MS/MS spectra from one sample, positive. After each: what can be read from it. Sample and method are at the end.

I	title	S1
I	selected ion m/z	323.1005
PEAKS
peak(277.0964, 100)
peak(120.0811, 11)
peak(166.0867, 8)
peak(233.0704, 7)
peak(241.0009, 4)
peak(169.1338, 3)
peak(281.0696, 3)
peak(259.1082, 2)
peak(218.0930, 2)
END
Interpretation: Low-mass fragments fit 166.0867 C9H12NO2+, 120.0811 C8H10N+. Formula: undetermined. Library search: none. Energy setting: 20.

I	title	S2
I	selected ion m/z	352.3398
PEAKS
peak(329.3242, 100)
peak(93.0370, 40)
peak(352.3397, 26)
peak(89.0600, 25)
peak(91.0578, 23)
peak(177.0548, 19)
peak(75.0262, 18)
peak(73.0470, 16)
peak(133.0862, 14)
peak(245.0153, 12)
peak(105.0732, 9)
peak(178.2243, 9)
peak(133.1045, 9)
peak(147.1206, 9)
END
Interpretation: Low-mass fragments fit 133.0862 C6H13O3+, 89.0600 C4H9O2+. Formula: undetermined. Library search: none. Energy setting: 20.

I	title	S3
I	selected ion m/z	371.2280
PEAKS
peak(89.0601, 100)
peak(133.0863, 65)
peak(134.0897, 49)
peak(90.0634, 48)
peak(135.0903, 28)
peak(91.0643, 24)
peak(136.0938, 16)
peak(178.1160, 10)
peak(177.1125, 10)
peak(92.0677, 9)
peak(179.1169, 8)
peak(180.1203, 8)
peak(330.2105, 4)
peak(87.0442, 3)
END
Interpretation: Best ion formula, uncertain: C16H35O9+. This ion alone may not settle the call. Much of the strong signal is not assigned to this ion. Energy setting: 20.

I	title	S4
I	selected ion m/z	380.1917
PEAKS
peak(93.0701, 100) = C7H9+
peak(205.0836, 54)
peak(151.1117, 40) = C10H15O+
peak(75.0442, 24) = C3H7O2+
peak(135.1168, 23) = C10H15+
peak(141.0182, 15) = C6H5O4+
peak(207.0164, 14)
peak(169.0857, 14) = C9H13O3+
peak(169.1222, 13) = C10H17O2+
peak(123.1167, 12) = C9H15+
peak(204.0654, 11) = C11H10NO3+
peak(187.0965, 10) = C9H15O4+
peak(204.1014, 9) = C12H14NO2+
peak(133.1010, 8) = C10H13+
END
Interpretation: Best ion formula, uncertain: C16H30NO9+. Estimated probability 0.54. Energy setting: 20.

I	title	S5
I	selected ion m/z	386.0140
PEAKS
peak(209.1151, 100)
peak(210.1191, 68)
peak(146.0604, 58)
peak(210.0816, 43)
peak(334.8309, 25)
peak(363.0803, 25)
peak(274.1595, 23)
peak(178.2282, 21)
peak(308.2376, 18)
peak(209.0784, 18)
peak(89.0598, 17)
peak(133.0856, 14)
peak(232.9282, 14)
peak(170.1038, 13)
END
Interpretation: Low-mass fragments fit 170.1038 C6H12N5O+, 89.0598 C4H9O2+. Formula: undetermined. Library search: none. Energy setting: 20.

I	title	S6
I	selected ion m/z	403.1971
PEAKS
peak(209.1541, 100) = C13H21O2+
peak(191.1435, 27) = C13H19O+
peak(227.1272, 18) = C12H19O4+
peak(149.0966, 16) = C10H13O+
peak(292.0673, 11)
peak(227.1645, 8) = C13H23O3+
peak(209.1179, 7) = C12H17O3+
peak(375.0855, 7)
peak(306.0830, 7)
peak(178.2272, 6)
peak(276.0723, 6)
peak(264.0725, 6)
peak(229.0390, 6)
peak(227.0904, 6)
END
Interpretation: C19H31O9+; most likely C19H30O9 as [M+H]+. No structure assigned. Estimated probability 0.83. Energy setting: 20.

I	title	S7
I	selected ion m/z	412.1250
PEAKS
peak(236.0922, 100) = C12H14NO4+
peak(218.0817, 61) = C12H12NO3+
peak(412.1252, 27) = C18H22NO10+ precursor
peak(394.0760, 17)
peak(236.0535, 13)
peak(323.1433, 11)
peak(236.1282, 6) = C13H18NO3+
peak(394.1125, 6)
peak(178.2239, 4)
peak(301.1153, 4)
peak(309.0744, 4)
peak(308.0771, 3)
peak(356.4364, 3)
peak(276.3168, 3)
END
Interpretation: Best ion formula, uncertain: C18H22NO10+. Estimated probability 0.63. Energy setting: 20.

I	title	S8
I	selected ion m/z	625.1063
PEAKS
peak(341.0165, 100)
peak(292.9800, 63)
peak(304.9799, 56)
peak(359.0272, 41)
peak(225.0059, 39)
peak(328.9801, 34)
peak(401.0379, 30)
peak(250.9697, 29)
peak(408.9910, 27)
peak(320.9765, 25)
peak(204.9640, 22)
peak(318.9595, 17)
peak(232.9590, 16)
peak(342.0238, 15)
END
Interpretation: Formula: undetermined. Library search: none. Energy setting: 20.

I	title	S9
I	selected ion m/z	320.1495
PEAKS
peak(320.1496, 100) = C17H22NO5+ precursor
peak(182.1178, 55) = C10H16NO2+
peak(181.0862, 3) = C10H13O3+
peak(163.0756, 3) = C10H11O2+
peak(284.0953, 2)
peak(199.0968, 2)
peak(135.0807, 2)
peak(274.1100, 1)
END
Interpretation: Best ion formula, uncertain: C17H22NO5+. Estimated probability 0.59. Energy setting: 20.
Structure candidates for C17H21NO5 [M+H]+, most likely first: COC(=O)C1C(OC(=O)c2ccc(O)cc2)CC2CCC1N2C 0.15; COC(=O)C1C(OC(=O)c2cccc(O)c2)CC2CCC1N2C 0.15; Salicylmethylecgonine, COC(=O)C1C(OC(=O)c2ccccc2O)CC2CCC1N2C 0.04; other 0.66

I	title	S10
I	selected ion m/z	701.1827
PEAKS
peak(362.0851, 100) = C15H17NNaO8+
peak(186.0527, 23) = C9H9NNaO2+
peak(178.2240, 14)
peak(213.1234, 6) = C10H17N2O3+
peak(199.0212, 4) = C6H8NaO6+
peak(525.1376, 4)
peak(543.1486, 3)
peak(417.1076, 2)
peak(284.1595, 2)
peak(573.9815, 2)
END
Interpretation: Best ion formula, uncertain: C30H34N2NaO16+. A better scan would help confirm this. Estimated probability 0.71. Energy setting: 20.

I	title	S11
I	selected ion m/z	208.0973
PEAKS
peak(105.0338, 100) = C7H5O+
peak(84.9600, 31)
peak(208.0975, 17) = C11H14NO3+ precursor
peak(184.9696, 15)
peak(184.9900, 10)
peak(156.9926, 9)
peak(164.0709, 7) = C9H10NO2+
peak(190.1077, 7)
peak(102.9704, 6)
peak(193.0764, 6)
peak(125.9864, 6)
peak(166.0323, 5)
peak(162.0913, 5) = C10H12NO+
peak(185.0488, 4)
END
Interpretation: Best ion formula, uncertain: C11H14NO3+. Estimated probability 0.84. Energy setting: 25.

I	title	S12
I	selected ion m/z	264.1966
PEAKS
peak(58.0654, 100) = C3H8N+
peak(264.1962, 17) = C16H26NO2+ precursor
peak(84.9598, 16)
peak(241.0753, 9)
peak(130.0498, 5)
peak(70.0652, 5) = C4H8N+
peak(261.1505, 5)
peak(259.8811, 5)
peak(130.0653, 4) = C9H8N+
peak(59.0306, 4)
peak(222.9006, 4)
peak(180.9901, 4)
peak(231.0696, 4)
peak(240.9091, 4)
END
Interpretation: [M+H]+ of C16H25NO2; a weak lead is Tramadol, COc1cccc(C2(O)CCCCC2CN(C)C)c1 or something close to it. Estimated probability 0.60. Energy setting: 25.
Structure candidates for C16H25NO2 [M+H]+, most likely first: Tramadol, COc1cccc(C2(O)CCCCC2CN(C)C)c1 0.42; CC1CCCC(CN(C)C)C1(O)c1cccc(O)c1 0.15; Desvenlafaxine, CN(C)CC(c1ccc(O)cc1)C1(O)CCCCC1 0.12; CC1CCC(CN(C)C)C(O)(c2cccc(O)c2)C1 0.04; other 0.27

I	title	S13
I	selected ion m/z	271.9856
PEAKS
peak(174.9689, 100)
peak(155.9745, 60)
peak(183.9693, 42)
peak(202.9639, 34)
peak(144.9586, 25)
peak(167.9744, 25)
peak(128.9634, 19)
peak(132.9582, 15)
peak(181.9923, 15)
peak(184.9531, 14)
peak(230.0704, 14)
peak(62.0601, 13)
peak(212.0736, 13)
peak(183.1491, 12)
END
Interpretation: Probably not a sample metabolite as such: iron adduct ion, FeC8H10NO6+. Estimated probability 0.88. Energy setting: 25.

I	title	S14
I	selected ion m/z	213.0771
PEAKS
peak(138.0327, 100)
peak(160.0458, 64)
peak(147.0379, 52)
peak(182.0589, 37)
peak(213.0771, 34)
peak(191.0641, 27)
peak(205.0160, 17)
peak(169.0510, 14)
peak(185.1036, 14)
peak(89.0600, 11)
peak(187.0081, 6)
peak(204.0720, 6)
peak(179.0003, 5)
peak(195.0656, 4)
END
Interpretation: Low-mass fragments fit 169.0510 C9H5N4+, 89.0600 C4H9O2+. Formula: undetermined. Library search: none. Energy setting: 20.

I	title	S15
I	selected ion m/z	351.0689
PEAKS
peak(199.0213, 100) = C6H8NaO6+
peak(175.0366, 52) = C8H8NaO3+
peak(175.0583, 51)
peak(174.0548, 38)
peak(181.0106, 30) = C6H6NaO5+
peak(130.0654, 30)
peak(175.0863, 23)
peak(244.1160, 13)
peak(178.2281, 10)
peak(116.0704, 10)
peak(315.0683, 9)
peak(241.0692, 9)
peak(175.1117, 8)
peak(333.0798, 8)
END
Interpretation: C14H16NaO9+; most likely C14H16O9 as [M+Na]+. No structure assigned. Class: Organooxygen compounds. Estimated probability 0.81. Energy setting: 25.

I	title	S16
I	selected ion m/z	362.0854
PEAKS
peak(186.0528, 100) = C9H9NNaO2+
peak(199.0216, 12) = C6H8NaO6+
peak(362.0856, 6) = C15H17NNaO8+ precursor
peak(165.0916, 4) = C10H13O2+
peak(168.1381, 3)
peak(155.1070, 3)
peak(293.2710, 3)
peak(204.0630, 3)
peak(272.1546, 2)
peak(348.8379, 2)
peak(310.0214, 2)
peak(233.7954, 2)
peak(85.0285, 2)
peak(337.3371, 2)
END
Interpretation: C15H17NNaO8+; most likely C15H17NO8 as [M+Na]+. No structure assigned. Class: Organooxygen compounds. Estimated probability 0.76. Energy setting: 25.
Structure candidates for C15H17NO8 [M+Na]+, most likely first: 6-Hydroxy-5-methoxyindole glucuronide, COc1cc2cc[nH]c2cc1OC1OC(C(=O)O)C(O)C(O)C1O 0.07; 5-Hydroxy-6-methoxyindole glucuronide, COc1cc2[nH]ccc2cc1OC1OC(C(=O)O)C(O)C(O)C1O 0.03; other 0.90

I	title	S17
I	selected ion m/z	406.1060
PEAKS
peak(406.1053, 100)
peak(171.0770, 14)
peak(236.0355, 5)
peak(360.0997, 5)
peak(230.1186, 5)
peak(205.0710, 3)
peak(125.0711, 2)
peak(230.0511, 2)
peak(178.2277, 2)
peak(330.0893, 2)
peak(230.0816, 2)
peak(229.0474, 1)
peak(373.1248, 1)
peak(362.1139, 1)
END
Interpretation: Mass differences fit CH2O2 to 360.0997. Low-mass fragments fit 171.0770 C7H11N2O3+, 125.0711 C6H9N2O+. Formula: undetermined. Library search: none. Energy setting: 25.

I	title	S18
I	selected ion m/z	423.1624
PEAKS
peak(247.1304, 100) = C13H20NaO3+
peak(293.1164, 6)
peak(247.0936, 5) = C12H16NaO4+
peak(247.1072, 5)
peak(405.1688, 4)
peak(199.0213, 4)
peak(405.1131, 3)
peak(114.0660, 2)
peak(423.1622, 2) = C19H28NaO9+ precursor
peak(248.0371, 2)
END
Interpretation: Best ion formula, uncertain: C19H28NaO9+. Estimated probability 0.73. Energy setting: 25.

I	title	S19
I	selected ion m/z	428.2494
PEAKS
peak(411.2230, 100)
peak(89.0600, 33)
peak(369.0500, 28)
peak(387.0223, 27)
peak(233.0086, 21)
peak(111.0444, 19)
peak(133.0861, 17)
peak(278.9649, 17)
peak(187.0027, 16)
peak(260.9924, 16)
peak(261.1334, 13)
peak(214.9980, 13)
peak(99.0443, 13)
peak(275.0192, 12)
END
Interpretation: Composition C18H38NO10+; not identified further. This ion alone may not settle the call. Energy setting: 25.

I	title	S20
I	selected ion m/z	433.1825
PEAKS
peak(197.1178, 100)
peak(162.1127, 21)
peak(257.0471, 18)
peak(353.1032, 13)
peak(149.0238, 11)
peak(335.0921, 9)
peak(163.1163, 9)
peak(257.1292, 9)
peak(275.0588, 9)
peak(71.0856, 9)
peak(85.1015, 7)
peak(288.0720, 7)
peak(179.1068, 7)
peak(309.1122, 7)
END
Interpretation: Low-mass fragments fit 162.1127 C7H16NO3+, 85.1015 C6H13+, 71.0856 C5H11+. Formula: undetermined. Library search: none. Energy setting: 25.

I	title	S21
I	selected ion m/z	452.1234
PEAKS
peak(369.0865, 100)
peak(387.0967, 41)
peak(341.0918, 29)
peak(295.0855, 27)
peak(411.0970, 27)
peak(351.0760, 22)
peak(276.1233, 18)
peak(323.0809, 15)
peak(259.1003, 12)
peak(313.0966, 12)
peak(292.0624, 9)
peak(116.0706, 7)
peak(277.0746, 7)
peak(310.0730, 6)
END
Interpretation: Mass differences fit C5H7NO3 to 323.0809. Low-mass fragments fit 116.0706 C5H10NO2+. Formula: undetermined. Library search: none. Energy setting: 25.

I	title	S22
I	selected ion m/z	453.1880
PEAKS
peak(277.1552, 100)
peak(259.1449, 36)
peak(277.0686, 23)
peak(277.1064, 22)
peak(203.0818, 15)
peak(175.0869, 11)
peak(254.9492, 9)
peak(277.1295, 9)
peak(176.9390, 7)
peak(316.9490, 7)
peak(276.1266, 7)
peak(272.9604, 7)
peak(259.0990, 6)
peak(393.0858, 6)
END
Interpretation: Mass differences fit C6H8O6 to 277.1552. Formula: undetermined. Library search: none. Energy setting: 25.

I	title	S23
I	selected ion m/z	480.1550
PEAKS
peak(109.0652, 100) = C7H9O+
peak(122.0275, 87) = C3H8NO2S+
peak(165.0915, 81) = C10H13O2+
peak(304.1216, 46) = C13H22NO5S+
peak(183.1021, 30) = C10H15O3+
peak(286.1109, 26) = C13H20NO4S+
peak(147.0806, 18) = C10H11O+
peak(93.0700, 14) = C7H9+
peak(137.0963, 13) = C9H13O+
peak(107.0859, 11) = C8H11+
peak(119.0858, 10) = C9H11+
peak(304.1552, 9) = C17H22NO4+
peak(304.0488, 6) = C11H14NO7S+
peak(466.4706, 6)
END
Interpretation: C19H30NO11S+; most likely C19H29NO11S as [M+H]+. No structure assigned. Estimated probability 0.73. Energy setting: 25.

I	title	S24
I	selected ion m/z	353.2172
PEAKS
peak(89.0599, 100) = C4H9O2+
peak(87.0442, 43) = C4H7O2+
peak(177.0543, 19) = C10H9O3+
peak(105.0697, 15) = C8H9+
peak(121.0646, 12) = C8H9O+
peak(56.9647, 11)
peak(137.0596, 10) = C8H9O2+
peak(85.0283, 10) = C4H5O2+
peak(103.0544, 8) = C8H7+
peak(135.0443, 8) = C8H7O2+
peak(131.0491, 8) = C9H7O+
peak(150.0545, 7)
peak(95.0491, 7) = C6H7O+
peak(67.0542, 7) = C5H7+
END
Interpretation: Best ion formula, uncertain: C16H33O8+. Estimated probability 0.76. Energy setting: 60.
Structure candidates, most likely first: 1,4,7,10,13,16,19,22-octaoxacyclotetracosane, C1COCCOCCOCCOCCOCCOCCOCCO1 as [M+H]+ 0.19; Octaethylene glycol, OCCOCCOCCOCCOCCOCCOCCOCCO as [M+H-H2O]+ 0.14; other 0.67

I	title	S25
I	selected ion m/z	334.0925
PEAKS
peak(130.0652, 100) = C9H8N+
peak(158.0602, 5) = C10H8NO+
peak(85.0286, 5) = C4H5O2+
peak(184.0760, 5) = C12H10NO+
peak(170.0598, 4) = C11H8NO+
peak(157.0758, 4)
peak(141.0180, 4)
peak(196.0757, 3)
peak(172.0757, 3)
peak(95.0127, 2)
peak(121.1010, 2)
END
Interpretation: Best ion formula, uncertain: C16H16NO7+. Estimated probability 0.82. Energy setting: 50.

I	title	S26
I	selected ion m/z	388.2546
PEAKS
peak(89.0599, 100) = C4H9O2+ (*CCOCCO)
peak(61.0398, 40)
peak(182.9879, 22)
peak(185.0711, 17)
peak(152.9664, 16)
peak(140.9661, 14) = CHO8+
peak(130.0650, 13)
peak(184.9901, 10)
peak(116.9657, 10)
peak(90.0630, 9)
peak(151.9823, 9)
peak(87.0441, 8) = C4H7O2+
peak(158.9878, 8)
peak(182.9767, 8)
END
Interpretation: Likely Octaethylene glycol, OCCOCCOCCOCCOCCOCCOCCOCCO (C16H34O9, [M+NH4]+). Estimated probability 0.83. Energy setting: 60.
Structure candidates for C16H34O9 [M+NH4]+, most likely first: Octaethylene glycol, OCCOCCOCCOCCOCCOCCOCCOCCO 0.83; other 0.17

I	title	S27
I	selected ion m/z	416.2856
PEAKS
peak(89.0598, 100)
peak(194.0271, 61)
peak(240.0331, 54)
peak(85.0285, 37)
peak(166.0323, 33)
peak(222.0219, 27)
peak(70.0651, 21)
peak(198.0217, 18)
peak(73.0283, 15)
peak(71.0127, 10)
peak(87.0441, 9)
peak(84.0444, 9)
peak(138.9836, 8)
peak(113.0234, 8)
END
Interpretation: Low-mass fragments fit 113.0234 C5H5O3+, 89.0598 C4H9O2+, 87.0441 C4H7O2+, 85.0285 C4H5O2+, 84.0444 C4H6NO+, 73.0283 C3H5O2+, 71.0127 C3H3O2+, 70.0651 C4H8N+. Formula: undetermined. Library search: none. Energy setting: 60.

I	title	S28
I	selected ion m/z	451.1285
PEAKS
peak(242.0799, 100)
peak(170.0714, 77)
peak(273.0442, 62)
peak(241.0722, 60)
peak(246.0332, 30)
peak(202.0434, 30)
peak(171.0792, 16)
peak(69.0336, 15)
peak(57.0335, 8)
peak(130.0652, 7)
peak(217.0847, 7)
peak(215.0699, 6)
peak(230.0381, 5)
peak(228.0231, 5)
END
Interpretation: Formula candidates: C19H23N4O7S+ 0.66. If right, neutral C19H22N4O7S, [M+H]+. Under C19H23N4O7S+: fragments: 273.0442 C12H9N4O2S+, 246.0332 C11H8N3O2S+, 241.0722 C12H9N4O2+, 230.0381 C11H8N3OS+, 228.0231 C11H6N3OS+, 202.0434 C10H8N3S+, 170.0714 C10H8N3+, 130.0652 C9H8N+, 69.0336 C4H5O+, 57.0335 C3H5O+. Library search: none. Energy setting: 60.

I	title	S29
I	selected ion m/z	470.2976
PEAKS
peak(70.0652, 100) = C4H8N+
peak(86.0966, 17) = C5H12N+
peak(169.1336, 15) = C9H17N2O+
peak(72.0807, 11) = C4H10N+
peak(178.2274, 10)
peak(127.0387, 7) = C6H7O3+
peak(123.0550, 4)
peak(73.9093, 3)
peak(210.0129, 3)
peak(412.3700, 3)
peak(157.1332, 3)
peak(142.8931, 3)
peak(110.0389, 3)
peak(78.9442, 3)
END
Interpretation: C22H40N5O6+; most likely C22H39N5O6 as [M+H]+. No structure assigned. Class: Polypeptides. A better scan would help confirm this. Estimated probability 0.93. Energy setting: 60.

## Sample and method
Species named by the depositors: Homo sapiens
Dataset: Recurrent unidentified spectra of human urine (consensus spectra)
